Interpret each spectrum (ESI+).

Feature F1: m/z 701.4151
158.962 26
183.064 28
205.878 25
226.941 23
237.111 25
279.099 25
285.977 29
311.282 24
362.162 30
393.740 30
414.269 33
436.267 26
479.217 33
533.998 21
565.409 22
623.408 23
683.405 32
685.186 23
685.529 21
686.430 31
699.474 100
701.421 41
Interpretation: Ion formula probably C42H63KO4P+. Another ion of the same compound would help confirm this. Retention time: 448 s.

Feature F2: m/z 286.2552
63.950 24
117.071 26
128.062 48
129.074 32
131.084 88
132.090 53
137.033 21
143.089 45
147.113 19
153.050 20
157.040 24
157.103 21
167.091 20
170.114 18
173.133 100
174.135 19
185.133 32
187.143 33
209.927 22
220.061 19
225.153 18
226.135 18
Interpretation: The ion is C20H32N+. Some main peaks are unassigned, so the spectrum may be mixed. Retention time: 281 s.

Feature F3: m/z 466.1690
106.063 40
114.036 66 C5H8NS+
115.039 25
127.036 24
134.057 28
135.027 24
137.079 38
142.033 32
142.056 60
143.064 24 C6H11N2S+
144.906 27
145.088 29
160.040 100
162.036 25 C9H8NS+
164.921 24
165.062 27
174.062 28
185.073 32 C8H13N2OS+
186.051 26 C6H8N3O4+
187.061 24 C8H11O5+
202.100 96 C8H16N3OS+
222.109 26 C7H16N3O5+
Interpretation: [M+H]+ of C21H27N3O7S; a weak lead is bacampicillin, CCOC(=O)OC(C)OC(=O)C1N2C(=O)C(NC(=O)C(N)c3ccccc3)C2SC1(C)C or something close to it. Retention time: 243 s.
Structure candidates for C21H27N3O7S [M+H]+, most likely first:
- 0.34 bacampicillin, CCOC(=O)OC(C)OC(=O)C1N2C(=O)C(NC(=O)C(N)c3ccccc3)C2SC1(C)C
- 0.66 none of these

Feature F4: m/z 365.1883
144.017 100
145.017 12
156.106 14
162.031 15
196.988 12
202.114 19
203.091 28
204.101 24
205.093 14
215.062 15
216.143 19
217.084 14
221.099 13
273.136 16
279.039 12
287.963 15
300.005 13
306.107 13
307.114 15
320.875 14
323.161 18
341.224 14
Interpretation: Ion formula probably C12H32N4NaO3P2+. Another ion of the same compound would help confirm this. Retention time: 246 s.

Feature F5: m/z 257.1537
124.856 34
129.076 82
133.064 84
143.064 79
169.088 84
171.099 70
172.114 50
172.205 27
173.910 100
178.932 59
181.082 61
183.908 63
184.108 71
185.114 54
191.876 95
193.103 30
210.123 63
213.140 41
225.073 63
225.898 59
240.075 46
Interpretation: Ion formula probably C15H22NaO2+. Another ion of the same compound would help confirm this. Some main peaks are unassigned, so the spectrum may be mixed. Retention time: 349 s.

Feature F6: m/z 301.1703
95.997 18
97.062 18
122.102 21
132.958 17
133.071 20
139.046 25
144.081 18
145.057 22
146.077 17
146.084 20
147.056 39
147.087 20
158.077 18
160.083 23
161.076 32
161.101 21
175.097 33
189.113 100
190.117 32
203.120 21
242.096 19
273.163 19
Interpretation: Ion formula probably C19H22N2Na+. Another ion of the same compound would help confirm this. Some main peaks are unassigned, so the spectrum may be mixed. Retention time: 212 s.

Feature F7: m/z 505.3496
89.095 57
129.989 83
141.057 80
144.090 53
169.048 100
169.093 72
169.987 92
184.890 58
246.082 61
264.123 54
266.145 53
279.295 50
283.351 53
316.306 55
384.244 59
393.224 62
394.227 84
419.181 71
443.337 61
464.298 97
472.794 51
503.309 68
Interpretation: Ion formula probably C30H49O6+. A better scan would help confirm this. Some main peaks are unassigned, so the spectrum may be mixed. Retention time: 504 s.

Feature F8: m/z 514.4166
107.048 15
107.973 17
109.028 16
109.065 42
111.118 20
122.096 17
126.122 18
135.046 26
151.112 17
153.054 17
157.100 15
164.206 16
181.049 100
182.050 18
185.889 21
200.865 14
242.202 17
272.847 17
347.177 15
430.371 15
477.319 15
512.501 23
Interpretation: Ion formula probably C29H56NO6+. Another ion of the same compound would help confirm this. Retention time: 516 s.

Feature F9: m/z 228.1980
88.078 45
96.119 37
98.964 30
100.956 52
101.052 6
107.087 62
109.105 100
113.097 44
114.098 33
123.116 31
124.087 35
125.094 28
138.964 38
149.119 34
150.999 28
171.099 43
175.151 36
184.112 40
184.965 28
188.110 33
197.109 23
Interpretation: Ion formula probably C13H26NO2+. A better scan would help confirm this. Some main peaks are unassigned, so the spectrum may be mixed. Retention time: 275 s.

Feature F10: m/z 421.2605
97.066 19 C6H9O+
107.051 21
125.059 52 C7H9O2+
133.029 13 C8H5O2+
135.045 41 C8H7O2+
141.998 12
153.055 100 C8H9O3+
155.005 11
171.064 30 C8H11O4+
174.094 12
181.131 12
224.014 12
226.006 13
227.126 13 C12H19O4+
262.060 19
278.089 12
283.167 11
309.141 20
336.652 13
352.677 16
361.228 20
421.255 21 C24H37O6+ precursor
Interpretation: Ion formula probably C24H37O6+. Retention time: 423 s.

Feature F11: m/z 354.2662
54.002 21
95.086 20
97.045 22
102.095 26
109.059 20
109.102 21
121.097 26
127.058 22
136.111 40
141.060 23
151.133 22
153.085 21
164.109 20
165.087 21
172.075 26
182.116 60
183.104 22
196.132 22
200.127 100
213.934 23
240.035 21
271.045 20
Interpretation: Ion formula probably C20H36NO4+. Some main peaks are unassigned, so the spectrum may be mixed. Retention time: 351 s.

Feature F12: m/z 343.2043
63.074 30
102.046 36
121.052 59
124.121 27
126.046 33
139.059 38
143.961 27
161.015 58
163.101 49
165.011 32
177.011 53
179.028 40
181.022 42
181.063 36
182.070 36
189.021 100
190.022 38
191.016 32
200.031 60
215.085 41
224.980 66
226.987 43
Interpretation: Ion formula probably C12H33N4O3P2+. A better scan would help confirm this. Some main peaks are unassigned, so the spectrum may be mixed. Retention time: 244 s.

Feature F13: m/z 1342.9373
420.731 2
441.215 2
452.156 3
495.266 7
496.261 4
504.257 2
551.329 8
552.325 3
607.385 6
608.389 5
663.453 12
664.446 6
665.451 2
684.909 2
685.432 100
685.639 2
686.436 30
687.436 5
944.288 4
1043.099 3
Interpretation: The ion is C84H130NO8P2+. Another ion of the same compound would help confirm this. Some main peaks are unassigned, so the spectrum may be mixed. Retention time: 553 s.

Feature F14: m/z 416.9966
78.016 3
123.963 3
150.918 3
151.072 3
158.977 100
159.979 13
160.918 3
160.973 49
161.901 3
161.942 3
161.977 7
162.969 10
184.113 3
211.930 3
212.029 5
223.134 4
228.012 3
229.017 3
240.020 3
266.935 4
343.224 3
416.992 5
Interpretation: Likely inorganic or metal-containing ion. Retention time: 293 s.

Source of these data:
Acquired on: maXis
Study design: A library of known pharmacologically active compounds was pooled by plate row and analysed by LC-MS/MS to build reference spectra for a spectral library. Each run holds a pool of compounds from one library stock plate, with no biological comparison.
Sample: run type: standard; dose: 10 µM; extract: methanol
Study: NIH Pharmacologically Active Library
